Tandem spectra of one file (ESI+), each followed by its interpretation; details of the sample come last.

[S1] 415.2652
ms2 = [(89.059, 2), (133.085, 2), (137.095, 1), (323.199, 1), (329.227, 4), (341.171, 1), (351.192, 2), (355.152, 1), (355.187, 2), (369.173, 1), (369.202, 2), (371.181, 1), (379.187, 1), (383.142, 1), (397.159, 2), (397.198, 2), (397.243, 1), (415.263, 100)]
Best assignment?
By mass alone: 137.095 C9H13O+, 133.085 C6H13O3+, 89.059 C4H9O2+. Commonly read as 133.085 (polyethylene glycol unit), 89.059 (polyethylene glycol unit), though other structures fit. RT 6.5 min.

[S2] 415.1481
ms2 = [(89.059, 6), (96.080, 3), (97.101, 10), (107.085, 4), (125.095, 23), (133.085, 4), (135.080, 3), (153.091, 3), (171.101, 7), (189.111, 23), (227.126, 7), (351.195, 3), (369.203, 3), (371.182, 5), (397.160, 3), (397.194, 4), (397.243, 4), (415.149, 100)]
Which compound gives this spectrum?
By mass alone: 171.101 C9H15O3+, 135.080 C9H11O+, 133.085 C6H13O3+, 125.095 C8H13O+, 107.085 C8H11+, 97.101 C7H13+, 96.080 C6H10N+, 89.059 C4H9O2+. Commonly read as 133.085 (polyethylene glycol unit), 89.059 (polyethylene glycol unit), though other structures fit. Ranked ion formulas (unconfirmed): C21H23N2O7+ 0.10. RT 6.8 min.

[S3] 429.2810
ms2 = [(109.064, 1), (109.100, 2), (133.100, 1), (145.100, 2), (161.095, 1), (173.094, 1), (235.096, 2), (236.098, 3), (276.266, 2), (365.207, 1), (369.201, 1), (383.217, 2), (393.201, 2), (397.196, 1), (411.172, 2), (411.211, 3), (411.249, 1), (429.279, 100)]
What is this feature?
Best ion formula, uncertain: C21H42NaO7+. Another ion of the same compound would help confirm this. RT 7.8 min.

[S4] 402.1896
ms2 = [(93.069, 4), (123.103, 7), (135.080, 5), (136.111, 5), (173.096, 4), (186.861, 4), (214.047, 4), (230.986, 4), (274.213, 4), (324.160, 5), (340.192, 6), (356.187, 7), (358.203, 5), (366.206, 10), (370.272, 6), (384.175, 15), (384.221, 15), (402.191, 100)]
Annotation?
By mass alone: 136.111 C9H14N+, 135.080 C9H11O+, 93.069 C7H9+. RT 6.4 min.

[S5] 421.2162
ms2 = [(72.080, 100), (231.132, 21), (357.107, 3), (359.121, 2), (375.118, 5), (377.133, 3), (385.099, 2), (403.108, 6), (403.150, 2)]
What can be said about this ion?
By mass alone: 72.080 C4H10N+. Ranked ion formulas (unconfirmed): C18H33N2O9+ 0.19. RT 1.0 min.

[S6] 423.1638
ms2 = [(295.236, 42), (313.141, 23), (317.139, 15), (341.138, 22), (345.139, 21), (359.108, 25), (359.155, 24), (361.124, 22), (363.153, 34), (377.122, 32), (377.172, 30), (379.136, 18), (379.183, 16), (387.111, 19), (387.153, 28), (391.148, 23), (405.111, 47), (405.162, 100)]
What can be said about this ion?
No annotation. RT 3.6 min.

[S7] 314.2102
ms2 = [(200.141, 1, "C14H18N+"), (202.106, 1), (211.143, 1), (214.157, 1), (215.165, 20, "C15H21N+•"), (247.154, 1), (268.134, 1), (282.012, 1), (296.130, 1), (314.209, 100, "precursor")]
Best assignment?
Best ion formula, uncertain: C20H28NO2+. (p = 0.64). RT 5.2 min.

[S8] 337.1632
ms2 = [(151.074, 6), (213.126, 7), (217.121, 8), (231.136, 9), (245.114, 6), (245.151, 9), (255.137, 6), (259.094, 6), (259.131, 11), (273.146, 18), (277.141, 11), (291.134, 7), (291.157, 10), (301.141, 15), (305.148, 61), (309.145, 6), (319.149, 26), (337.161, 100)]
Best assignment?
Best ion formula, uncertain: C18H25O6+. RT 5.5 min.

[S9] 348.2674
ms2 = [(119.084, 1, "C9H11+"), (131.084, 1, "C10H11+"), (145.100, 2, "C11H13+"), (162.127, 4, "C11H16N+"), (174.127, 2, "C12H16N+"), (183.116, 2, "C14H15+"), (188.141, 1, "C13H18N+"), (200.142, 7, "C14H18N+"), (202.158, 1, "C14H20N+"), (238.157, 3, "C17H20N+"), (240.173, 4, "C17H22N+"), (253.180, 2, "C18H23N+•"), (254.187, 1), (306.220, 4, "C22H28N+ (C3H6 lost)"), (312.325, 1), (320.234, 1, "C23H30N+ (C2H4 lost)"), (330.207, 1), (348.266, 100, "precursor")]
What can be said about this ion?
Best ion formula, uncertain: C25H34N+. (p = 0.65). RT 7.9 min.

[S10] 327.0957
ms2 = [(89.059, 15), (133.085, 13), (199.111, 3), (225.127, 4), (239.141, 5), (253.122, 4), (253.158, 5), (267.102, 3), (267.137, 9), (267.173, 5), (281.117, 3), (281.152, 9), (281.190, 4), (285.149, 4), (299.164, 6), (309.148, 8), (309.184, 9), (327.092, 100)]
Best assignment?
By mass alone: 133.085 C6H13O3+, 89.059 C4H9O2+. Commonly read as 133.085 (polyethylene glycol unit), 89.059 (polyethylene glycol unit), though other structures fit. RT 6.6 min.

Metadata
Source given for the study: environmental samples
Instrument: LTQ Orbitrap Elite
Study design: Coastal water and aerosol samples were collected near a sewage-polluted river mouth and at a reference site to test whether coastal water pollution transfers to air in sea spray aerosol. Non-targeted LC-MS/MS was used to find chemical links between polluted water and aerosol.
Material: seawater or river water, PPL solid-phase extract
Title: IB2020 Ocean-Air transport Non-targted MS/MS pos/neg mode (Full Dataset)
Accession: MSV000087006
